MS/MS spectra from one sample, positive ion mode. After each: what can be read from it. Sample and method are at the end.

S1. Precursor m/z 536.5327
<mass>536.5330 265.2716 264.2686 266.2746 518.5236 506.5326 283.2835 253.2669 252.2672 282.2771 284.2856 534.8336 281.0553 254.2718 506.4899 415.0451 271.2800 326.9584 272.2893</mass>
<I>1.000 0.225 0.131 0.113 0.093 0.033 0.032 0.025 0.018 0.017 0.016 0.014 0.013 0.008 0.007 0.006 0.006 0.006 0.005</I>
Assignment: Best ion formula, uncertain: C35H68NO2+. The selected precursor is its M+2 isotope peak. Retention time: 7.2 min.

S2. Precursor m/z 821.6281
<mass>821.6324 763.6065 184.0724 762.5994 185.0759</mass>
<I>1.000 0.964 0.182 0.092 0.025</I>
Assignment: Best ion formula, uncertain: C48H87NO7P+. The selected precursor is its M+1 isotope peak. Retention time: 7.2 min.

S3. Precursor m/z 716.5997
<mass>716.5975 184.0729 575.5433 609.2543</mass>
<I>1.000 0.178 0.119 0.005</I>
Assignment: Best ion formula, uncertain: C41H83NO6P+. Retention time: 7.1 min.
Assigned peaks: 184.0729: C5H15NO4P+; 716.5975: C41H83NO6P+ (precursor)

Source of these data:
Source: Mus musculus
Treatment: high-fat diet, diet reversed to control
Material: plasma
Time: 24 weeks of age
Strain: C57BL/6
Study: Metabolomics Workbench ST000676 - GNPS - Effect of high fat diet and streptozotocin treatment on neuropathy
